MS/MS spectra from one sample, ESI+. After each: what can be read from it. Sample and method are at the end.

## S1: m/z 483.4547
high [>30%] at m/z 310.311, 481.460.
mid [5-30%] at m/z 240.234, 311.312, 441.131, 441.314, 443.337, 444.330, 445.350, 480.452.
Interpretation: C29H59N2O3+; most likely C29H58N2O3 as [M+H]+. No structure assigned. A better scan would help confirm this. Elutes at 14.2 min.

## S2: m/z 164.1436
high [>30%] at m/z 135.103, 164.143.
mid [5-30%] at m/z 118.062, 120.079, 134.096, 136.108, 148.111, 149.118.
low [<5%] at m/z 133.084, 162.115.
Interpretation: C11H18N+; most likely C11H17N as [M+H]+. No structure assigned. A better scan would help confirm this. Elutes at 14.0 min.

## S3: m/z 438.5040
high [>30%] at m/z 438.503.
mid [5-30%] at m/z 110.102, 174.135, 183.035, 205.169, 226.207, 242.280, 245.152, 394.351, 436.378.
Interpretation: Ion formula probably C30H64N+. A better scan would help confirm this. Elutes at 14.3 min.

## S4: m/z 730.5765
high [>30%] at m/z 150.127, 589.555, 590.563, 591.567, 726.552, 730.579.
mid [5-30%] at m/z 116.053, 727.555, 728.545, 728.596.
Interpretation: Neutral losses: C2H8NO4P to 589.555. Ion formula probably C41H81NO7P+. A better scan would help confirm this. Elutes at 13.9 min.

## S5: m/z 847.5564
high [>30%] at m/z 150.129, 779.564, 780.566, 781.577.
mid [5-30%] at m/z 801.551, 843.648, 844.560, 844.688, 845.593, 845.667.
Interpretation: Neutral losses: CH2O2 to 801.551. By mass alone: 150.129 C10H16N+. Elutes at 14.4 min.

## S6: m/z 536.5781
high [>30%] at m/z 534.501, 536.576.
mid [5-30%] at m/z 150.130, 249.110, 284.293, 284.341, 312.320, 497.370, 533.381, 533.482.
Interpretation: Ion formula probably C36H74NO+. A better scan would help confirm this. Elutes at 14.4 min.

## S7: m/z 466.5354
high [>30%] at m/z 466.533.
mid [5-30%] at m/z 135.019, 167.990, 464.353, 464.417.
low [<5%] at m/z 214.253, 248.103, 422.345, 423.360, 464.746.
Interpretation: Ion formula probably C32H68N+. A better scan would help confirm this. Elutes at 14.3 min.

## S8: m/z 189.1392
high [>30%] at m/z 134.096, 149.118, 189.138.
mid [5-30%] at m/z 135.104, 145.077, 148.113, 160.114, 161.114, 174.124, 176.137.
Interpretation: The ion is C12H17N2+. A better scan would help confirm this. Elutes at 14.5 min.

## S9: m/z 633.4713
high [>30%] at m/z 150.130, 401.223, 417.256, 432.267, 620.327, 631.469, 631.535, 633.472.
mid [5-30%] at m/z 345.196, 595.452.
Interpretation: No confident match or formula. Elutes at 14.0 min.

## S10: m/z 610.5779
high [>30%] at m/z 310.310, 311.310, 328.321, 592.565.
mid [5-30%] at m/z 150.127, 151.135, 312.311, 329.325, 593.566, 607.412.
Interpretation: Neutral losses: H2O to 592.565. C38H76NO4+; most likely C38H75NO4 as [M+H]+. No structure assigned. Elutes at 14.3 min.

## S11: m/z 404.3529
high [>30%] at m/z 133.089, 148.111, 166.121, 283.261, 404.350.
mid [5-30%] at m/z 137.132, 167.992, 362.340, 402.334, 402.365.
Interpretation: Neutral losses: C2H2O to 362.340. Ion formula probably C26H46NO2+. Elutes at 14.0 min.

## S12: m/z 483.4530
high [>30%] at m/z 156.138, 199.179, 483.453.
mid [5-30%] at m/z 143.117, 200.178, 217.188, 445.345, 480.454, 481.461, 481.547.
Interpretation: C29H59N2O3+; most likely C29H58N2O3 as [M+H]+. No structure assigned. A better scan would help confirm this. Elutes at 14.4 min.

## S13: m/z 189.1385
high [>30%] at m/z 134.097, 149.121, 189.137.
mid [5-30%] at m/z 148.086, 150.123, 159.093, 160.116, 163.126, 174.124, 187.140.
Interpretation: The ion is C12H17N2+. A better scan would help confirm this. Elutes at 14.2 min.

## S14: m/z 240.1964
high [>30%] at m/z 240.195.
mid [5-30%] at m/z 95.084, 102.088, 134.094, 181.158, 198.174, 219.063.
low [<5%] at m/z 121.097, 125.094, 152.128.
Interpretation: Ion formula probably C14H26NO2+. A better scan would help confirm this. Elutes at 14.0 min.

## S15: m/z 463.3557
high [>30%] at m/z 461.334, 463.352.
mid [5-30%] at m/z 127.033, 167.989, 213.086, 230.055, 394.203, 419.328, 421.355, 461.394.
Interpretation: Formula candidates: C27H47N2O4+, score 0.09. Elutes at 14.0 min.

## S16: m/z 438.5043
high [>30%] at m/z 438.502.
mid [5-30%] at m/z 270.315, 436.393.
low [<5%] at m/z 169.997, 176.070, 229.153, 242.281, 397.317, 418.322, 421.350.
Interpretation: Ion formula probably C30H64N+. A better scan would help confirm this. Elutes at 14.4 min.

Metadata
Source given for the study: mixed oral bacterial isolates
Instrument: maXis
This injection: material: biofilm extract
Study: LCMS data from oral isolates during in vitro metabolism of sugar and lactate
Tags: oral bacteria
MassIVE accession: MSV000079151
